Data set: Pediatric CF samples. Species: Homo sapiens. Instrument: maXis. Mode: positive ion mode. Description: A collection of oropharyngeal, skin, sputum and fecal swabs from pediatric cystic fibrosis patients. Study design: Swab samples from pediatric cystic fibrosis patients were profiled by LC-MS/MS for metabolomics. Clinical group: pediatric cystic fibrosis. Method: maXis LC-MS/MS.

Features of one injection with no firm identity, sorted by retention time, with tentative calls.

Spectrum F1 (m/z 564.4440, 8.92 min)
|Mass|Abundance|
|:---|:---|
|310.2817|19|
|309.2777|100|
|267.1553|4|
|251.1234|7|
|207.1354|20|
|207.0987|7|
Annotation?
[M+NH4]+ of C30H58O8; a weak lead is CCCCCCCCC=CCCCCCCCC(=O)OCCOCCOCCOCCOCCOCCO or something close to it. (p = 0.65).
Fragment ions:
  309.2777 = C20H37O2+
Possible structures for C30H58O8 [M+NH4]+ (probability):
  CCCCCCCCC=CCCCCCCCC(=O)OCCOCCOCCOCCOCCOCCO 65%
  other 35%

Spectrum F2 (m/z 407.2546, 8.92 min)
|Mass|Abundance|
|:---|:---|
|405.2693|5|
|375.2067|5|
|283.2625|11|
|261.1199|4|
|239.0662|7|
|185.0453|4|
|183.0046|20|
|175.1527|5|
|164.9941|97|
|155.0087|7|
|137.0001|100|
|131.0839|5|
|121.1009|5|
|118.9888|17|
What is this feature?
Tentative formulas, best first: C20H40O6P+ (score 0.56, explains 58%). Top candidate: [M+H]+ of C20H39O6P. Assuming C20H40O6P+: fragments: 283.2625 C18H35O2+, 239.0662 C8H16O6P+, 183.0046 C4H8O6P+, 164.9941 C4H6O5P+, 137.0001 C3H6O4P+, 121.1009 C9H13+, 118.9888 C3H4O3P+.

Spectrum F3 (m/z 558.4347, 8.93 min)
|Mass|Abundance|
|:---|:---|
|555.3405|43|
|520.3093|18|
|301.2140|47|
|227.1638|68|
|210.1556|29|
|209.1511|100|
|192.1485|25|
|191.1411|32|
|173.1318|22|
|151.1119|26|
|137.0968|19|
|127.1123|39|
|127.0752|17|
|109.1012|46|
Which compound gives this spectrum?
Best ion formula, uncertain: C31H60NO7+. This scan alone may not settle the call.

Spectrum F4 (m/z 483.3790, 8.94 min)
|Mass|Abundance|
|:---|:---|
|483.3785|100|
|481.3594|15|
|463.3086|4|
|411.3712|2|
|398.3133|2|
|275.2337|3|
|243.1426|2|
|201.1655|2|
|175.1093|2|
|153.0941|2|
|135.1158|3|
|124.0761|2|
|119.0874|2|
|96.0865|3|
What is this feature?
By mass alone: 135.1158 C10H15+, 124.0761 C7H10NO+.

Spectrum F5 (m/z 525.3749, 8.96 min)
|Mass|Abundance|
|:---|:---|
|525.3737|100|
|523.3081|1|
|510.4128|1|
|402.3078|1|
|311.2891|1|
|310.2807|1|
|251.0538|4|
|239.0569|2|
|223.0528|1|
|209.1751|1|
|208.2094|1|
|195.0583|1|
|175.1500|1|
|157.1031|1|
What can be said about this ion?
Best ion formula, uncertain: C28H54NaO7+. Another ion of the same compound would help confirm this.

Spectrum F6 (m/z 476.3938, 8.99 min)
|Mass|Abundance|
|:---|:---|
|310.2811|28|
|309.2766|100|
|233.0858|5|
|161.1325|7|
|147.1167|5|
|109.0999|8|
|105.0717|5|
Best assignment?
Ion C26H54NO6+, likely [M+NH4]+ of C26H50O6; structure open. Much of the strong signal is not assigned to this ion.

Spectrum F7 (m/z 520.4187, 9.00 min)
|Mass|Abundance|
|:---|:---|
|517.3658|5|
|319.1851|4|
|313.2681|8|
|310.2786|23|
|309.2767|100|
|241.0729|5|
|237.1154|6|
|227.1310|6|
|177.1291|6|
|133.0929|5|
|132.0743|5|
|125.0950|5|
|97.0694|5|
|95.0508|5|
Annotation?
Ion formula C28H58NO7+; adduct and structure open. This scan alone may not settle the call. Much of the strong signal is not assigned to this ion.

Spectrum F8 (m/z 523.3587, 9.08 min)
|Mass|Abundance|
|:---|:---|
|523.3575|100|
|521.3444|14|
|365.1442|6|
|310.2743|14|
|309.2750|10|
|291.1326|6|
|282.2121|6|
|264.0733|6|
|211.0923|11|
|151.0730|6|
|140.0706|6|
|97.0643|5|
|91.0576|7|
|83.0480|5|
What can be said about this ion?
Best ion formula, uncertain: C28H52NaO7+. This scan alone may not settle the call.

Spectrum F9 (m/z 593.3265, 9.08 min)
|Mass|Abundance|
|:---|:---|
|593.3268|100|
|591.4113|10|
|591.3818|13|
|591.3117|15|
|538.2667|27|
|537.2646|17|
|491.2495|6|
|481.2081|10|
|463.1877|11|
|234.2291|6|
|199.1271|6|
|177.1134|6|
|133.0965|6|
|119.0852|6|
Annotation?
Mass differences fit C4H8 to 537.2646. By mass alone: 133.0965 C5H13N2O2+, 119.0852 C9H11+.

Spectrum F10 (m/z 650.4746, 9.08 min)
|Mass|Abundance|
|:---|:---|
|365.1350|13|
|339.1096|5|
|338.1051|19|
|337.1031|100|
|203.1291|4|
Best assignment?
Best ion formula, uncertain: C34H69NO8P+. This scan alone may not settle the call. (p = 0.78).
Fragment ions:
  337.1031 = C13H22O8P+

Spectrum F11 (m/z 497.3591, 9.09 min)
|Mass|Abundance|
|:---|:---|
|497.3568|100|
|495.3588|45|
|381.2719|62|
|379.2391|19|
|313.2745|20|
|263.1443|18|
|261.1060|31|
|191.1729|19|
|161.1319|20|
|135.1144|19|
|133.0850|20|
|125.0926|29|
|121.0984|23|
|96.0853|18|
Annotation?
Best ion formula, uncertain: C30H50NaO4+. This scan alone may not settle the call. Much of the strong signal is not assigned to this ion.

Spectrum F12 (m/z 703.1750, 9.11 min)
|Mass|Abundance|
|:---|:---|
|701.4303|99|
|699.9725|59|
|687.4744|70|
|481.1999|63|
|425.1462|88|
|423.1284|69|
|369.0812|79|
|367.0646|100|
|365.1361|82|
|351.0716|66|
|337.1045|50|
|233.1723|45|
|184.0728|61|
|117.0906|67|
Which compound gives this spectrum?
By mass alone: 117.0906 C6H13O2+.

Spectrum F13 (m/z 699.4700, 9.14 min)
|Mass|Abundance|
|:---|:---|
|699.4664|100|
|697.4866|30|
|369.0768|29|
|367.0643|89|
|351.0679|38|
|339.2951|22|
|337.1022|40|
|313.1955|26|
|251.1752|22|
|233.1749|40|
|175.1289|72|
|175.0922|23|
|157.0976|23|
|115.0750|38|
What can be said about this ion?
By mass alone: 115.0750 C6H11O2+.

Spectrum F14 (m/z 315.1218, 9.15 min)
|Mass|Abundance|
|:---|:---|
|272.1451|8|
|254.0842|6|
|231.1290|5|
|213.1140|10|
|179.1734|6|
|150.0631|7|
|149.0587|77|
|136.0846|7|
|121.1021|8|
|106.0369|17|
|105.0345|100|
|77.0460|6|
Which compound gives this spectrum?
Ion formula C18H19O5+; adduct and structure open. This scan alone may not settle the call.

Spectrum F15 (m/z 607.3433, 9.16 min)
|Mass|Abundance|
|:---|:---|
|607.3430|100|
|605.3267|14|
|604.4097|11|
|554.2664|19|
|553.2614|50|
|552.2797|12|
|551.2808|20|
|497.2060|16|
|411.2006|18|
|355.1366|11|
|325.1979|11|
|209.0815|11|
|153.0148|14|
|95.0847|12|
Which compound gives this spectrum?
Mass differences fit C4H8 to 551.2808. By mass alone: 95.0847 C7H11+.

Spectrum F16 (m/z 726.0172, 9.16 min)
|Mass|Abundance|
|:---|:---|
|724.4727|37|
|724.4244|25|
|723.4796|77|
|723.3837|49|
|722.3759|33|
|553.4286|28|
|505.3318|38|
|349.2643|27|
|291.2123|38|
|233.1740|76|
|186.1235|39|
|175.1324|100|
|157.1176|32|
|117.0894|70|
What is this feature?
No confident match or formula.

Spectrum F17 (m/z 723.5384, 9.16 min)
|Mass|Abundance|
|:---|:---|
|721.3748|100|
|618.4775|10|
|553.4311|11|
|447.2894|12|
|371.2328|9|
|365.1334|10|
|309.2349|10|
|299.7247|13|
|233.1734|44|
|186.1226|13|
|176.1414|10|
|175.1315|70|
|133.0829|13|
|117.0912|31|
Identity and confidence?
By mass alone: 117.0912 C6H13O2+.

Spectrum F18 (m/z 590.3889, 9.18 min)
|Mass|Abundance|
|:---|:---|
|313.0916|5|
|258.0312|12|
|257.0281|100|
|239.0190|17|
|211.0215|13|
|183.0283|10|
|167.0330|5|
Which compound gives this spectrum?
Best ion formula, uncertain: C30H56NO10+. (p = 0.69).
Fragment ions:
  167.0330 = C8H7O4+
  183.0283 = C8H7O5+
  239.0190 = C10H7O7+
  257.0281 = C10H9O8+
  313.0916 = C14H17O8+

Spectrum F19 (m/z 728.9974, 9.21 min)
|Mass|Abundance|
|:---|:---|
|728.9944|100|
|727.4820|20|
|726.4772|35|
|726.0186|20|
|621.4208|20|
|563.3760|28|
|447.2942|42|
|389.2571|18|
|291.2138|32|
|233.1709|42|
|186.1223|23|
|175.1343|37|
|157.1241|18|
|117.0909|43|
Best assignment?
By mass alone: 117.0909 C6H13O2+.

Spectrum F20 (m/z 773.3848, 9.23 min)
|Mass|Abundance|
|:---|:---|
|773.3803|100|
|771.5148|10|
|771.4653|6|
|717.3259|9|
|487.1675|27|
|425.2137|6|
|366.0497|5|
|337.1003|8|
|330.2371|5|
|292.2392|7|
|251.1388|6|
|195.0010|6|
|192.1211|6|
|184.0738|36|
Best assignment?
No confident match or formula.

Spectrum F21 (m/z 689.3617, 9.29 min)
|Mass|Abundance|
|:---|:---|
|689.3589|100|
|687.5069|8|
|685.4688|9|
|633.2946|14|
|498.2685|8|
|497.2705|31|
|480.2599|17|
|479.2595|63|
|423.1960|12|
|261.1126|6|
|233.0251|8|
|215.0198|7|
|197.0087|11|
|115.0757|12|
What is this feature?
By mass alone: 115.0757 C6H11O2+.

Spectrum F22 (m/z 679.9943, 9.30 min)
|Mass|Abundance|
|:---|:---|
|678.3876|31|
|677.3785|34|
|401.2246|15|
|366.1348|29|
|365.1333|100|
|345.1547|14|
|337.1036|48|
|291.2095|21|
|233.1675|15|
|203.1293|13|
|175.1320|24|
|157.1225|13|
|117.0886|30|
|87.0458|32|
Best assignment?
By mass alone: 157.1225 C9H17O2+.

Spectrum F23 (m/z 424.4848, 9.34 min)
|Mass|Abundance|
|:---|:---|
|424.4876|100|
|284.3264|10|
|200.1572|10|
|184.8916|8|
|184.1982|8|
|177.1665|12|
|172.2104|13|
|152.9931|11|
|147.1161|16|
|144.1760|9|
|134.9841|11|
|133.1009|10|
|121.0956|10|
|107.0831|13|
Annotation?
Best ion formula, uncertain: C29H62N+. This scan alone may not settle the call.

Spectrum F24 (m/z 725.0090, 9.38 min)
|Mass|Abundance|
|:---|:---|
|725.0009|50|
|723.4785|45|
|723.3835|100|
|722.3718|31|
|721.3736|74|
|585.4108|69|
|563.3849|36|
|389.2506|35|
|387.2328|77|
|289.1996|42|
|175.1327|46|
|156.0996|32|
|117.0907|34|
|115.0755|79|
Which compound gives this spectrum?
By mass alone: 117.0907 C6H13O2+, 115.0755 C6H11O2+.

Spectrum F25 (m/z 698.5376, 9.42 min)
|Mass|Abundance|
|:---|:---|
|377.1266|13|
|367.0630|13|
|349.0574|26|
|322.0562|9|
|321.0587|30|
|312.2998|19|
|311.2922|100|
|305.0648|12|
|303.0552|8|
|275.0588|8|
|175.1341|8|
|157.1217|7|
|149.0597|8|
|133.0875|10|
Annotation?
Ion C36H76NO11+, likely [M+NH4]+ of C36H72O11; structure open. (p = 0.74).
Fragment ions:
  149.0597 = C9H9O2+
  157.1217 = C9H17O2+
  275.0588 = C7H15O11+
  311.2922 = C20H39O2+
Possible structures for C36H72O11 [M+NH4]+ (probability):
  CCCCCCCCCCCCCCCCCC(=O)OCCOCCOCCOCCOCCOCCOCCOCCOCCO 38%
  other 62%

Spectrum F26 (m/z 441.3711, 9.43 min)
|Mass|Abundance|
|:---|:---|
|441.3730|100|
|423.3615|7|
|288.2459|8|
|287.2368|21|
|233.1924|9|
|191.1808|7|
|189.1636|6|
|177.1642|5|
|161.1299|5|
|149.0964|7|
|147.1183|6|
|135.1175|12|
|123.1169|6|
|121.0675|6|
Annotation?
Ion formula C30H49O2+; adduct and structure open.

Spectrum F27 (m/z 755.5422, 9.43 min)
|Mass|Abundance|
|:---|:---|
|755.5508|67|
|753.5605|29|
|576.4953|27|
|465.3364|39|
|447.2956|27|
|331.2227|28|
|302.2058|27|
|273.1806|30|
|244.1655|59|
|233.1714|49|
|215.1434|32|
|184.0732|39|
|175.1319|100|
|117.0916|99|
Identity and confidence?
No confident match or formula.

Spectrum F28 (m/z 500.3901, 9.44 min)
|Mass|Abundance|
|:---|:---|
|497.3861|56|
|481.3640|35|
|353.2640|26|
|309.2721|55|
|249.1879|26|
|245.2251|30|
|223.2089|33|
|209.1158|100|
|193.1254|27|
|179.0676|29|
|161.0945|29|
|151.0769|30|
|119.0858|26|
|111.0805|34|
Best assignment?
By mass alone: 119.0858 C9H11+, 111.0805 C7H11O+.

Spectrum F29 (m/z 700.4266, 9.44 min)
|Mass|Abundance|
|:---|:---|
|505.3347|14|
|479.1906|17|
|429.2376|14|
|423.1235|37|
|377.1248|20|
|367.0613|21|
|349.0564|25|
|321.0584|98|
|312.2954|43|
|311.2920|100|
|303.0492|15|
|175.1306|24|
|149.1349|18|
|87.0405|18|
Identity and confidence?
Best ion formula, uncertain: C36H62NO12+. This scan alone may not settle the call.
